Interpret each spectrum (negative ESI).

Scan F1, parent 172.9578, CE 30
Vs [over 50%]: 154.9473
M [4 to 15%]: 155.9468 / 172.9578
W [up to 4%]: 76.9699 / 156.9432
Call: Losses from the precursor: H2O to 154.9473. Ranked ion formulas (unconfirmed): C5H2ClN2OS- (score 0.41, explains 56%). Retention 85 s.

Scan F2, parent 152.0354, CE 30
Vs [over 50%]: 136.0164 [C7H4O3-•] / 152.0351 [C7H6NO3- (precursor)]
S [15 to 50%]: 122.0375 / 150.0017
M [4 to 15%]: 107.0502 / 109.0293 [C6H5O2- loss of HNCO]
W [up to 4%]: 68.9544 / 109.0661 / 137.0197 / 150.0559
Call: Tentatively 4-methyl-2-nitrophenol, Cc1ccc(O)c([N+](=O)[O-])c1 or a related isomer (C7H7NO3, [M-H]-). Retention 85 s.
Chance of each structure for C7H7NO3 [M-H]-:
- 4-methyl-2-nitrophenol, Cc1ccc(O)c([N+](=O)[O-])c1 (0.44)
- 4-nitro-m-cresol, Cc1cc(O)ccc1[N+](=O)[O-] (0.10)
- 2-methyl-4-nitrophenol, Cc1cc([N+](=O)[O-])ccc1O (0.04)
- something else (0.42)

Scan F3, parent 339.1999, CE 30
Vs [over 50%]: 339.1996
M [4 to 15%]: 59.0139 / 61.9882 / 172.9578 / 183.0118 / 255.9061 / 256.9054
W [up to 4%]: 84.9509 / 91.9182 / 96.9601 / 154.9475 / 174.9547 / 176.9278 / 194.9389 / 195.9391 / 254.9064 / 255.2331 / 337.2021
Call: Small ions: 59.0139 C2H3O2-. Retention 79 s.

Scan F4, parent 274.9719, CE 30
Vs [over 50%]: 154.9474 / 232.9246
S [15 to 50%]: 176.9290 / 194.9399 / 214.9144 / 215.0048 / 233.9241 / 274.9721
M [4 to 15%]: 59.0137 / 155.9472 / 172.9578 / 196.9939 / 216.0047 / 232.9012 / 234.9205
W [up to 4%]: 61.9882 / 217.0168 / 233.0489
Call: Likely inorganic or metal-containing ion. Retention 79 s.

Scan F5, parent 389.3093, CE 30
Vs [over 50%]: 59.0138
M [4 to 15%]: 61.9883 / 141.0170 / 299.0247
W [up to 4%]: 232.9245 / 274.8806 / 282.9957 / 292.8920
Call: Small ions: 59.0138 C2H3O2-. Ranked ion formulas (unconfirmed): C22H45O3S- (score 0.09, explains 29%). Retention 83 s.

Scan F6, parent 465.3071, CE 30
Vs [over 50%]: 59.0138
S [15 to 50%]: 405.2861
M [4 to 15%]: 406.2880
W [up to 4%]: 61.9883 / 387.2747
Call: Losses from the precursor: C2H4O2 to 405.2861. Ranked ion formulas (unconfirmed): C23H45O9- (score 0.86, explains 63%). Assuming C23H45O9-: assigned ions: 405.2861 C21H41O7-, 59.0138 C2H3O2-. Retention 83 s.

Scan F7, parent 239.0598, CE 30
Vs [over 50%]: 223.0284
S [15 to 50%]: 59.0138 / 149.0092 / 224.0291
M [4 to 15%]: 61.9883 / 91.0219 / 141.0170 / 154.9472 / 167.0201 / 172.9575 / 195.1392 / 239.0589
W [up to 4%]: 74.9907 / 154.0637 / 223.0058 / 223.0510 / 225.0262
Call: Small ions: 59.0138 C2H3O2-. Ranked ion formulas (unconfirmed): C8H15O6S- (score 0.33, explains 49%). Retention 81 s.

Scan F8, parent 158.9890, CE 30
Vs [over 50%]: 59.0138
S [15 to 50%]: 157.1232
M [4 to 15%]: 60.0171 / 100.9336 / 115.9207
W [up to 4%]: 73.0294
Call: Unassigned. Retention 84 s.

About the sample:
Organism or sample type: Homo sapiens
Mass spectrometer: Thermo Q Exactive Orbitrap
Study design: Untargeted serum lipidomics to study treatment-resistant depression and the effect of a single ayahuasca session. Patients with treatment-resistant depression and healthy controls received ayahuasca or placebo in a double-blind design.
This injection: clinical group: healthy control; material: blood serum; treatment: placebo; sample source: Blood serum; chromatography: Reversed phase; ACQUITY UPLC BEH C18 (50 x 2.1 mm, 1.7 µm)
Data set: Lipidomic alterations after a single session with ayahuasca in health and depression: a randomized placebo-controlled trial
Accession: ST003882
